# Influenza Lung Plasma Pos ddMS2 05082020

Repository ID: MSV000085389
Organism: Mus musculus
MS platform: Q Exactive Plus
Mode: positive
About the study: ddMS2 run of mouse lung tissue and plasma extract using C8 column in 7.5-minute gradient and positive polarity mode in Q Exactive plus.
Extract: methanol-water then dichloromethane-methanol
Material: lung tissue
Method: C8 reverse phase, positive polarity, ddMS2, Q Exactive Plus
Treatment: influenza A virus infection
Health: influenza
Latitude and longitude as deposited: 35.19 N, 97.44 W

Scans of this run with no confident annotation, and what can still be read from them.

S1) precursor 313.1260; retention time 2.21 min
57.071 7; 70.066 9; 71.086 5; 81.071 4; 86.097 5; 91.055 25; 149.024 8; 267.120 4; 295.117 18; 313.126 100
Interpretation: Losses from the precursor: H2O to 295.117. Low-mass fragments fit 91.055 C7H7+, 86.097 C5H12N+, 81.071 C6H9+, 71.086 C5H11+, 70.066 C4H8N+, 57.071 C4H9+. Possible markers: 91.055 (benzyl or tropylium), 86.097 (leucine or isoleucine immonium), 70.066 (proline immonium). No confident formula. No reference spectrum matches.

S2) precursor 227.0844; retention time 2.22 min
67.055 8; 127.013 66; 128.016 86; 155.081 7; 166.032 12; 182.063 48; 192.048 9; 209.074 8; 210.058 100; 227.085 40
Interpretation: Probably not a sample metabolite as such: iron adduct ion, FeC9H19N2O+. Estimated probability 0.84.

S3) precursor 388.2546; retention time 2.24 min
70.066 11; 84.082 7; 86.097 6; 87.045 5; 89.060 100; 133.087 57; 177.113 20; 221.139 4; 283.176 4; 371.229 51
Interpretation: Likely Octaethylene glycol, OCCOCCOCCOCCOCCOCCOCCOCCO (C16H34O9, [M+NH4]+). Likely class: Organooxygen compounds. Estimated probability 0.89.
Structure candidates for C16H34O9 [M+NH4]+, most likely first: Octaethylene glycol, OCCOCCOCCOCCOCCOCCOCCOCCO, p=0.89; none of these, p=0.11
Assigned peaks: 87.045 C4H7O2+; 89.060 C4H9O2+; 133.087 C6H13O3+; 177.113 C8H17O4+; 283.176 C12H27O7+ (loss of C4H11NO2); 371.229 C16H35O9+ (loss of NH3)

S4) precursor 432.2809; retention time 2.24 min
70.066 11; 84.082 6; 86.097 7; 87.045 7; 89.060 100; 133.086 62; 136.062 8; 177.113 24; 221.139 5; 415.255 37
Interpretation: Likely Nonaethylene glycol, OCCOCCOCCOCCOCCOCCOCCOCCOCCO (C18H38O10, [M+NH4]+). Likely class: Organooxygen compounds. Estimated probability 0.86.
Structure candidates for C18H38O10 [M+NH4]+, most likely first: Nonaethylene glycol, OCCOCCOCCOCCOCCOCCOCCOCCOCCO, p=0.86; none of these, p=0.14
Assigned peaks: 87.045 C4H7O2+; 89.060 C4H9O2+; 133.086 C6H13O3+; 177.113 C8H17O4+; 221.139 C10H21O5+; 415.255 C18H39O10+ (loss of NH3)

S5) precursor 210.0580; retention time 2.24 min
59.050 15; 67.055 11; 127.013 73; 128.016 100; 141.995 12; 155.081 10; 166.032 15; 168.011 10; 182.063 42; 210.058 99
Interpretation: Probably not a sample metabolite as such: iron adduct ion, FeC9H16NO+. Estimated probability 0.92.

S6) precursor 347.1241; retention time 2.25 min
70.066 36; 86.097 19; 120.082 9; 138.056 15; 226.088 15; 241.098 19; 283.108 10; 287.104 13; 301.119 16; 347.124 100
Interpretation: Tentative composition C17H19N2O6+. Estimated probability 0.88.
Assigned peaks: 70.066 C4H8N+; 86.097 C5H12N+; 120.082 C8H10N+; 138.056 C7H8NO2+; 226.088 C14H12NO2+ (loss of C3H7NO4); 283.108 C13H17NO6+•; 287.104 C15H15N2O4+ (loss of C2H4O2); 301.119 C16H17N2O4+ (loss of CH2O2); 347.124 C17H19N2O6+ (precursor)

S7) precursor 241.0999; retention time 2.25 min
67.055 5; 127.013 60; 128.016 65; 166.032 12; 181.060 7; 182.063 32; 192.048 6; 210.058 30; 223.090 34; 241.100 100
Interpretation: Probably not a sample metabolite as such: iron adduct ion, FeC10H21N2O+. Estimated probability 0.90.

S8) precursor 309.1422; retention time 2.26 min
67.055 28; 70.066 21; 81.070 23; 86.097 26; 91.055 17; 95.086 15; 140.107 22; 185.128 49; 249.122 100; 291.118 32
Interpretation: Tentative composition C13H22N2NaO5+. This ion alone may not settle the call. Estimated probability 0.61.
Assigned peaks: 67.055 C5H7+; 70.066 C4H8N+; 81.070 C6H9+; 86.097 C5H12N+; 91.055 C7H7+; 95.086 C7H11+; 249.122 C11H18N2NaO3+ (loss of C2H4O2)

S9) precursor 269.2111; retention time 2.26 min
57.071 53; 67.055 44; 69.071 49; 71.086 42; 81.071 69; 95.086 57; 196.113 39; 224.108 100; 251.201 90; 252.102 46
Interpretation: Ion formula C16H29O3+; adduct and structure open. Estimated probability 0.99.
Structure candidates for C16H28O3 [M+H]+, most likely first: COC(C)(C)CCCC(C)CC=CC(C)=CC(=O)O, p=0.05; none of these, p=0.95
Assigned peaks: 57.071 C4H9+; 67.055 C5H7+; 69.071 C5H9+; 71.086 C5H11+ (loss of C11H18O3); 81.071 C6H9+ (loss of C10H20O3); 95.086 C7H11+ (loss of C9H18O3)

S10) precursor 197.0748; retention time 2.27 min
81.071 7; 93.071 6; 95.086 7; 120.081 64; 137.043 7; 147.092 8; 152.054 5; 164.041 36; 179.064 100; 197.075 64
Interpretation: Losses from the precursor: H2O to 179.064. Ranked ion formulas (unconfirmed): C9H13N2OS+ 0.79. If right, neutral C9H12N2OS, [M+H]+. Assuming C9H13N2OS+: fragments: 179.064 C9H11N2S+, 152.054 C8H10NS+, 147.092 C9H11N2+, 137.043 C8H9S+, 120.081 C8H10N+, 95.086 C7H11+, 93.071 C7H9+, 81.071 C6H9+. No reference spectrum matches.

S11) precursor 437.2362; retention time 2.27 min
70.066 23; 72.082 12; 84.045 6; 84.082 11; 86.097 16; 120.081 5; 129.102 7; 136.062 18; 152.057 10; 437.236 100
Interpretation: Low-mass fragments fit 136.062 C5H6N5+, 120.081 C8H10N+, 86.097 C5H12N+, 84.082 C5H10N+, 84.045 C4H6NO+, 72.082 C4H10N+, 70.066 C4H8N+. Possible markers: 136.062 (protonated adenine), 120.081 (phenylalanine immonium), 86.097 (leucine or isoleucine immonium). No confident formula. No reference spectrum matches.

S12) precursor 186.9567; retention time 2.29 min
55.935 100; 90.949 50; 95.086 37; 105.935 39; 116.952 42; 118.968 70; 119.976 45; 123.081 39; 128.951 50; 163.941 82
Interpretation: Likely inorganic or metal-containing ion. Estimated probability 0.80.

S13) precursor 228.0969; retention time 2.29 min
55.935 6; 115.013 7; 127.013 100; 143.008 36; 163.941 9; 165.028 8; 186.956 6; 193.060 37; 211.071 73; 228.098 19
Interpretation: Losses from the precursor: NH3 to 211.071, H2O + NH3 to 193.060. No confident formula. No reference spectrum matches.

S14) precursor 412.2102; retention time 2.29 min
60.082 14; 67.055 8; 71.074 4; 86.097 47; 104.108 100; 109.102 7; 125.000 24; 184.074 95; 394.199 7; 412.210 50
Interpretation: A weak lead: LPC 9:1;O, C17H34NO8P, [M+H]+. Estimated probability 0.76.
Assigned peaks: 60.082 C3H10N+; 67.055 C5H7+; 86.097 C5H12N+; 104.108 C5H14NO+; 109.102 C8H13+; 125.000 C2H6O4P+; 184.074 C5H15NO4P+; 412.210 C17H35NO8P+ (precursor)

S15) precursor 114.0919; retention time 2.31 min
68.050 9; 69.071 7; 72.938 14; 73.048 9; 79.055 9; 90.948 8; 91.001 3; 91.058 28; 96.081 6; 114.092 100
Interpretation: Likely formula C6H11NO ([M+H]+, ion C6H12NO+).
